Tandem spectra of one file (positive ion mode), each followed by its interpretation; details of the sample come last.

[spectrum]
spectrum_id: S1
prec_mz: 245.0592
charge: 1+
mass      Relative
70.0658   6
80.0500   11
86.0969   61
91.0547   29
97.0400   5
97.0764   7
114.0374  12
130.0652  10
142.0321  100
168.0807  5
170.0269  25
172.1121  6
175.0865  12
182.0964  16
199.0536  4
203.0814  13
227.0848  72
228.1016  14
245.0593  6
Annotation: Best ion formula, uncertain: C9H13N2O4S+. tR 8.4 min.

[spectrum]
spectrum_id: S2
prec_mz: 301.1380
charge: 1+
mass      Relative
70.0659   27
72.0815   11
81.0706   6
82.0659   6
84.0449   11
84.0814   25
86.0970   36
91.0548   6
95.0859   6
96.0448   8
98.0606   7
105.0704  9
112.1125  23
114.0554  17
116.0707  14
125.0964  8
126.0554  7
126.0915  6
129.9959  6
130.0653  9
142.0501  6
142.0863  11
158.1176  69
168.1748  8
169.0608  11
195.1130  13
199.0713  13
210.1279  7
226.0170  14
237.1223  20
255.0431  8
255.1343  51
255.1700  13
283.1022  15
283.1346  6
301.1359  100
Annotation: Losses from the precursor: CH2O2 to 255.1343, CH2O2 + H2O to 237.1223. Fragments with one fitting formula: 169.0608 C7H9N2O3+, 158.1176 C8H16NO2+, 142.0863 C7H12NO2+, 142.0501 C6H8NO3+, 130.0653 C9H8N+, 126.0915 C7H12NO+, 126.0554 C6H8NO2+, 125.0964 C8H13O+, 116.0707 C5H10NO2+, 114.0554 C5H8NO2+, 112.1125 C7H14N+, 105.0704 C8H9+, 98.0606 C5H8NO+, 96.0448 C5H6NO+, 95.0859 C7H11+, 91.0548 C7H7+, 86.0970 C5H12N+, 84.0814 C5H10N+, 84.0449 C4H6NO+, 82.0659 C5H8N+, 81.0706 C6H9+, 72.0815 C4H10N+, 70.0659 C4H8N+. Commonly read as 86.0970 (leucine or isoleucine immonium), 84.0814 (lysine or pipecolate immonium), 84.0449 (glutamate or glutamine fragment), though other structures fit. tR 8.6 min.

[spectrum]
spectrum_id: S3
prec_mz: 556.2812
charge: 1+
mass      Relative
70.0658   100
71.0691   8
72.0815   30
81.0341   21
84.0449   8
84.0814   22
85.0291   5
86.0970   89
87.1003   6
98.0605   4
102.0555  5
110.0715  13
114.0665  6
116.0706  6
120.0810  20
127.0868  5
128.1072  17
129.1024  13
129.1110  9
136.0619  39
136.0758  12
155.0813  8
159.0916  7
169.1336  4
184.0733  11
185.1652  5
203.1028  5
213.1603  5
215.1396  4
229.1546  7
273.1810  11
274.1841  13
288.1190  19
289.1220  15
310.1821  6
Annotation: Fragments with one fitting formula: 159.0916 C10H11N2+, 136.0758 C8H10NO+, 136.0619 C5H6N5+, 129.1024 C6H13N2O+, 128.1072 C7H14NO+, 120.0810 C8H10N+, 116.0706 C5H10NO2+, 114.0665 C4H8N3O+, 110.0715 C5H8N3+, 102.0555 C4H8NO2+, 86.0970 C5H12N+, 84.0814 C5H10N+, 84.0449 C4H6NO+, 81.0341 C5H5O+, 72.0815 C4H10N+, 70.0658 C4H8N+. Commonly read as 136.0619 (protonated adenine), 120.0810 (phenylalanine immonium), 84.0814 (lysine or pipecolate immonium), though other structures fit. tR 8.6 min.

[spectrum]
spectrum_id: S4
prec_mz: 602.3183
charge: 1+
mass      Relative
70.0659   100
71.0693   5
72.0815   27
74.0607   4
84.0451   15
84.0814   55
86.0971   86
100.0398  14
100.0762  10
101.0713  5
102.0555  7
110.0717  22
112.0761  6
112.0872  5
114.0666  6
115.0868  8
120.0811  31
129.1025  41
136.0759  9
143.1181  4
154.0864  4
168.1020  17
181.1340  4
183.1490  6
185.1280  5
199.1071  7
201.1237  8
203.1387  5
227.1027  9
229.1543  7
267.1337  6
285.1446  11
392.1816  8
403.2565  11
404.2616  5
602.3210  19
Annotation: Formula candidates: C30H44N5O8+ (100% of fragment height). Fragments with one fitting formula: 136.0759 C8H10NO+, 129.1025 C6H13N2O+, 120.0811 C8H10N+, 115.0868 C5H11N2O+, 114.0666 C4H8N3O+, 112.0761 C6H10NO+, 110.0717 C5H8N3+, 102.0555 C4H8NO2+, 100.0762 C5H10NO+, 100.0398 C4H6NO2+, 86.0971 C5H12N+, 84.0814 C5H10N+, 84.0451 C4H6NO+, 72.0815 C4H10N+, 70.0659 C4H8N+. Commonly read as 120.0811 (phenylalanine immonium), 110.0717 (histidine immonium), 86.0971 (leucine or isoleucine immonium), though other structures fit. tR 8.3 min.

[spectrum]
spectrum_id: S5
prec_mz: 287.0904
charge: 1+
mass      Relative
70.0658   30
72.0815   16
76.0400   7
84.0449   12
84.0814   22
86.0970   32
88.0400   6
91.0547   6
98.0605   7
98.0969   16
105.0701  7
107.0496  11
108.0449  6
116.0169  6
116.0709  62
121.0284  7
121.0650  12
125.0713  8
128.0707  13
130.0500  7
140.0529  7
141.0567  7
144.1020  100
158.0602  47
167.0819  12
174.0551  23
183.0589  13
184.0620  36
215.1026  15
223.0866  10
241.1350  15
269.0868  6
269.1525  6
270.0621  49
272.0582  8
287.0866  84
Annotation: Fragments with one fitting formula: 167.0819 C8H11N2O2+, 144.1020 C7H14NO2+, 130.0500 C5H8NO3+, 128.0707 C6H10NO2+, 125.0713 C6H9N2O+, 121.0650 C8H9O+, 116.0709 C5H10NO2+, 108.0449 C6H6NO+, 107.0496 C7H7O+, 105.0701 C8H9+, 98.0969 C6H12N+, 98.0605 C5H8NO+, 91.0547 C7H7+, 88.0400 C3H6NO2+, 86.0970 C5H12N+, 84.0814 C5H10N+, 84.0449 C4H6NO+, 76.0400 C2H6NO2+, 72.0815 C4H10N+, 70.0658 C4H8N+. Commonly read as 86.0970 (leucine or isoleucine immonium), 84.0814 (lysine or pipecolate immonium), 70.0658 (proline immonium), though other structures fit. tR 8.5 min.

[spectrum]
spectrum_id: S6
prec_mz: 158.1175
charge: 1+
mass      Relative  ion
70.0658   100       C4H8N+ (C4H8O2 lost)
71.0862   7         C5H11+ (C3H5NO2 lost)
86.0970   14        C5H12N+ (C3H4O2 lost)
88.0762   37        C4H10NO+ (C4H6O lost)
98.0605   7         C5H8NO+ (C3H8O lost)
99.0810   6         C6H11O+ (C2H5NO lost)
114.0552  18        C5H8NO2+ (C3H8 lost)
114.0917  26        C6H12NO+ (C2H4O lost)
114.1278  5         C7H16N+ (CO2 lost)
116.0709  12        C5H10NO2+ (C3H6 lost)
118.0656  10
132.0448  4
132.0807  11
143.1067  5
Annotation: Ion C8H16NO2+, likely [M+H]+ of C8H15NO2; structure open. tR 8.7 min.

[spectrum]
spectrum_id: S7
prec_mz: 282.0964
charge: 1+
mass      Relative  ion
70.0659   11        C4H8N+
73.0291   5         C3H5O2+
84.0449   5         C4H6NO+
86.0970   5         C5H12N+
91.0547   8         C7H7+ benzyl/tropylium
96.0449   5         C5H6NO+
100.0398  8         C4H6NO2+
101.0238  19        C4H5O3+
107.0495  5         C7H7O+ hydroxybenzyl
114.0665  27
119.0494  21        C8H7O+
123.0443  19        C7H7O2+
136.0758  100       C8H10NO+ tyrosine immonium
140.0684  6
147.0441  9         C9H7O2+
158.0925  7
165.0546  30        C9H9O3+
168.0653  4         C8H10NO3+
182.0812  19        C9H12NO3+
183.0742  16
185.0558  7
200.0707  9         C12H10NO2+ (CH6O4 lost)
218.0811  32        C12H12NO3+ (CH2O2 + H2O lost)
222.0430  5
236.0906  19
252.0537  12
264.0864  11        C13H14NO5+ (H2O lost)
264.1696  4
282.1000  9         C13H16NO6+ precursor
Annotation: Likely O=C(O)CCC(=O)NC(Cc1ccc(O)cc1)C(=O)O (C13H15NO6, [M+H]+). Class: Carboxylic acids and derivatives. tR 8.6 min.
Structure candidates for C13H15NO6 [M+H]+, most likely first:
  O=C(O)CCC(=O)NC(Cc1ccc(O)cc1)C(=O)O: 0.71
  something else: 0.29

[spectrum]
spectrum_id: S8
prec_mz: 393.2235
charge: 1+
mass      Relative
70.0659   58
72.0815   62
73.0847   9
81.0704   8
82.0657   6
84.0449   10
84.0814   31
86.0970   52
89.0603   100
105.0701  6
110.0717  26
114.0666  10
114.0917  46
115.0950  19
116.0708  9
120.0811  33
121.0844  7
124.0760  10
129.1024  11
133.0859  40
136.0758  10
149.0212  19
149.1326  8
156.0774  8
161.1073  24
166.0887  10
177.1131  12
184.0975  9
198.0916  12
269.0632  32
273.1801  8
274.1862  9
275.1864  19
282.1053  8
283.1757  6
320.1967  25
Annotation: Fragments with one fitting formula: 161.1073 C10H13N2+, 156.0774 C6H10N3O2+, 149.1326 C11H17+, 136.0758 C8H10NO+, 133.0859 C6H13O3+, 129.1024 C6H13N2O+, 124.0760 C7H10NO+, 120.0811 C8H10N+, 116.0708 C5H10NO2+, 114.0917 C6H12NO+, 114.0666 C4H8N3O+, 110.0717 C5H8N3+, 105.0701 C8H9+, 89.0603 C4H9O2+, 86.0970 C5H12N+, 84.0814 C5H10N+, 84.0449 C4H6NO+, 82.0657 C5H8N+, 81.0704 C6H9+, 72.0815 C4H10N+, 70.0659 C4H8N+. Commonly read as 133.0859 (polyethylene glycol unit), 120.0811 (phenylalanine immonium), 110.0717 (histidine immonium), though other structures fit. tR 8.6 min.

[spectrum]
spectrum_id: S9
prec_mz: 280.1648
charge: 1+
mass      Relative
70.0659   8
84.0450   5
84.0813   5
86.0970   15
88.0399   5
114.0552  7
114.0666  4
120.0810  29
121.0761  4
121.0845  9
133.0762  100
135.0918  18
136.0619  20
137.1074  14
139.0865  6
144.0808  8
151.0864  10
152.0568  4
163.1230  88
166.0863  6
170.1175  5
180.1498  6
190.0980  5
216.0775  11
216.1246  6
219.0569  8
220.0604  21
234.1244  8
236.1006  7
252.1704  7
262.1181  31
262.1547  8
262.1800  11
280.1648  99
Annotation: Fragments with one fitting formula: 163.1230 C10H15N2+, 144.0808 C10H10N+, 139.0865 C7H11N2O+, 137.1074 C8H13N2+, 135.0918 C8H11N2+, 133.0762 C8H9N2+, 120.0810 C8H10N+, 114.0552 C5H8NO2+, 86.0970 C5H12N+, 84.0813 C5H10N+, 70.0659 C4H8N+. Commonly read as 120.0810 (phenylalanine immonium), 86.0970 (leucine or isoleucine immonium), though other structures fit. tR 8.5 min.

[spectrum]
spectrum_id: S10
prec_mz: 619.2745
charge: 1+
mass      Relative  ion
70.0658   79        C4H8N+
72.0815   26        C4H10N+
74.0608   5         C3H8NO+
84.0449   13        C4H6NO+
84.0814   42        C5H10N+
85.0290   7         C4H5O2+
86.0970   100       C5H12N+
97.0290   5         C5H5O2+
101.0716  5         C4H9N2O+
102.0555  10        C4H8NO2+
110.0717  18        C5H8N3+
112.0872  5         C5H10N3+
114.0669  6         C4H8N3O+
115.0869  9         C5H11N2O+
120.0811  35        C8H10N+
128.1072  79        C7H14NO+
129.1025  33        C6H13N2O+
130.0503  5         C5H8NO3+
136.0759  15        C8H10NO+
143.1181  4         C7H15N2O+
159.0923  5         C10H11N2+
164.1069  11        C10H14NO+
165.0543  6         C9H9O3+
182.0808  9         C9H12NO3+
183.1488  5         C10H19N2O+
197.1290  4         C10H17N2O2+
201.1242  5         C9H17N2O3+
211.1444  5         C11H19N2O2+
229.1546  5         C11H21N2O3+
260.0908  6
263.1394  5         C14H19N2O3+
295.1653  12        C15H23N2O4+
337.1757  41        C17H25N2O5+
373.1761  28        C20H25N2O5+
421.1967  7         C21H29N2O7+
Annotation: Best ion formula, uncertain: C28H39N6O10+. This ion alone may not settle the call. tR 8.3 min.

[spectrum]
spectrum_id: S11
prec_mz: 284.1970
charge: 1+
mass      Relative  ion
70.0658   62        C4H8N+
72.0814   9         C4H10N+
84.0450   8         C4H6NO+
84.0814   19        C5H10N+
85.0402   20        C3H5N2O+
86.0970   67        C5H12N+
96.0813   9         C6H10N+
105.0703  7         C8H9+
109.0764  100       C6H9N2+
110.0719  5         C5H8N3+
113.0349  8         C4H5N2O2+
113.1076  22        C6H13N2+
114.0553  6         C5H8NO2+
114.0665  17        C4H8N3O+
116.0709  6         C5H10NO2+
120.0811  8         C8H10N+
121.0762  11        C7H9N2+
130.0652  7         C9H8N+
132.0809  67        C9H10N+
141.1023  89        C7H13N2O+
142.0500  6         C6H8NO3+
155.1179  21        C8H15N2O+
169.0969  19        C8H13N2O2+
178.0861  10
183.1492  12        C10H19N2O+
184.1451  6         C9H18N3O+
197.0557  11
211.1078  100       C10H15N2O3+ (C4H11N lost)
240.1494  17
244.1653  8         C11H22N3O3+ (C3H4 lost)
245.1861  6         C12H25N2O3+ (C2HN lost)
250.1554  7         C13H20N3O2+ (CH6O lost)
254.1768  8
268.1155  7
268.1658  10        C13H22N3O3+ (CH4 lost)
269.1680  5
Annotation: Best ion formula, uncertain: C14H26N3O3+. This spectrum alone may not be enough to confirm it. tR 8.3 min.

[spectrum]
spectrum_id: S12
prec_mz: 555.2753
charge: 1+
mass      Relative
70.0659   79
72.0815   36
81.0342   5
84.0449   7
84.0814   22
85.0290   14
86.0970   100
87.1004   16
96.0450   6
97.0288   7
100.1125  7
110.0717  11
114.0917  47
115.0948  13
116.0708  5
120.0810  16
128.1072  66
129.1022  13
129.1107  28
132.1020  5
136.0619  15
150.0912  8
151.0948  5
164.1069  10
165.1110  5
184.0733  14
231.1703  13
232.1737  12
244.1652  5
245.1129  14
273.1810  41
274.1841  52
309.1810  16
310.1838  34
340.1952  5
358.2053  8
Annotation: Losses from the precursor: C12H20O10 to 231.1703. Fragments with one fitting formula: 136.0619 C5H6N5+, 129.1022 C6H13N2O+, 128.1072 C7H14NO+, 120.0810 C8H10N+, 116.0708 C5H10NO2+, 114.0917 C6H12NO+, 110.0717 C5H8N3+, 100.1125 C6H14N+, 97.0288 C5H5O2+, 96.0450 C5H6NO+, 86.0970 C5H12N+, 85.0290 C4H5O2+, 84.0814 C5H10N+, 84.0449 C4H6NO+, 72.0815 C4H10N+, 70.0659 C4H8N+. Commonly read as 120.0810 (phenylalanine immonium), 84.0814 (lysine or pipecolate immonium), 70.0659 (proline immonium), though other structures fit. tR 8.6 min.

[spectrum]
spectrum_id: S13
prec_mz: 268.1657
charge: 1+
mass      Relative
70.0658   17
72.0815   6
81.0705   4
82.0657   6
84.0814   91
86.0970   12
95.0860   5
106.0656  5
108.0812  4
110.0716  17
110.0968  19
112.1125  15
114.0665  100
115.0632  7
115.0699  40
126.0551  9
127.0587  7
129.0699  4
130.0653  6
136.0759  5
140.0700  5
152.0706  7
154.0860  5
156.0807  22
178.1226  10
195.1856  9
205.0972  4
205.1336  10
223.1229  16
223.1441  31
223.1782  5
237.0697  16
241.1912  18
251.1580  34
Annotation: Losses from the precursor: CH3NO to 223.1441. Fragments with one fitting formula: 152.0706 C8H10NO2+, 130.0653 C9H8N+, 126.0551 C6H8NO2+, 114.0665 C4H8N3O+, 112.1125 C7H14N+, 110.0968 C7H12N+, 110.0716 C5H8N3+, 95.0860 C7H11+, 86.0970 C5H12N+, 84.0814 C5H10N+, 82.0657 C5H8N+, 72.0815 C4H10N+, 70.0658 C4H8N+. Commonly read as 110.0716 (histidine immonium), 84.0814 (lysine or pipecolate immonium), 70.0658 (proline immonium), though other structures fit. tR 8.3 min.

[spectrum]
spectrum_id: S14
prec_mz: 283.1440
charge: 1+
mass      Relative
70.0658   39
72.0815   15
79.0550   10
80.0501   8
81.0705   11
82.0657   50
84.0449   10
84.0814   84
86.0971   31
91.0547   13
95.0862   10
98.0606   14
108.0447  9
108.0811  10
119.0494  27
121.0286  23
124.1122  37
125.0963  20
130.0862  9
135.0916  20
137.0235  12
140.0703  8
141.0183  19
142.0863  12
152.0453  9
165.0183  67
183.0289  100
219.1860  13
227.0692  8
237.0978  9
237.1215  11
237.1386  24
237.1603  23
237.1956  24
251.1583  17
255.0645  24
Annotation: Losses from the precursor: CH2O2 to 237.1386. Fragments with one fitting formula: 135.0916 C8H11N2+, 130.0862 C6H12NO2+, 125.0963 C8H13O+, 124.1122 C8H14N+, 108.0811 C7H10N+, 108.0447 C6H6NO+, 98.0606 C5H8NO+, 95.0862 C7H11+, 91.0547 C7H7+, 86.0971 C5H12N+, 84.0814 C5H10N+, 84.0449 C4H6NO+, 82.0657 C5H8N+, 81.0705 C6H9+, 80.0501 C5H6N+, 79.0550 C6H7+, 72.0815 C4H10N+, 70.0658 C4H8N+. Commonly read as 86.0971 (leucine or isoleucine immonium), 84.0814 (lysine or pipecolate immonium), 70.0658 (proline immonium), though other structures fit. tR 8.6 min.

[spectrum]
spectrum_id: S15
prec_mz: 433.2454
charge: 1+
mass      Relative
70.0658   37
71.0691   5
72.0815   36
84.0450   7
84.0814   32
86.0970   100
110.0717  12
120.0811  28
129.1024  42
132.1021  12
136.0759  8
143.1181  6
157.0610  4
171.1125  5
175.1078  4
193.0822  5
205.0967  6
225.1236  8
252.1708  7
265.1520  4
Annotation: Fragments with one fitting formula: 143.1181 C7H15N2O+, 136.0759 C8H10NO+, 132.1021 C6H14NO2+, 129.1024 C6H13N2O+, 120.0811 C8H10N+, 110.0717 C5H8N3+, 86.0970 C5H12N+, 84.0814 C5H10N+, 84.0450 C4H6NO+, 72.0815 C4H10N+, 70.0658 C4H8N+. Commonly read as 120.0811 (phenylalanine immonium), 86.0970 (leucine or isoleucine immonium), 84.0814 (lysine or pipecolate immonium), though other structures fit. tR 8.3 min.

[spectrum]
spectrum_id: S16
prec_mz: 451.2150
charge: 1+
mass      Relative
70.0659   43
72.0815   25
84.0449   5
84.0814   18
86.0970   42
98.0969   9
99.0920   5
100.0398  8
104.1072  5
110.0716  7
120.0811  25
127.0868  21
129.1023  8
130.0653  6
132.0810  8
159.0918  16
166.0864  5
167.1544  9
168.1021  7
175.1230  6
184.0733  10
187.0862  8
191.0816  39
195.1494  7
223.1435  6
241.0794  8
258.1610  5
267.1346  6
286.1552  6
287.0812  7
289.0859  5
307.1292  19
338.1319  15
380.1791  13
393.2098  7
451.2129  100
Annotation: Fragments with one fitting formula: 167.1544 C10H19N2+, 159.0918 C10H11N2+, 132.0810 C9H10N+, 130.0653 C9H8N+, 129.1023 C6H13N2O+, 127.0868 C6H11N2O+, 120.0811 C8H10N+, 110.0716 C5H8N3+, 104.1072 C5H14NO+, 100.0398 C4H6NO2+, 99.0920 C5H11N2+, 98.0969 C6H12N+, 86.0970 C5H12N+, 84.0814 C5H10N+, 84.0449 C4H6NO+, 72.0815 C4H10N+, 70.0659 C4H8N+. Commonly read as 159.0918 (tryptophan immonium), 120.0811 (phenylalanine immonium), 110.0716 (histidine immonium), though other structures fit. tR 8.5 min.

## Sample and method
Instrument: Q Exactive
Medium: SY
Run type: medium control
Extract: methanol
Dataset: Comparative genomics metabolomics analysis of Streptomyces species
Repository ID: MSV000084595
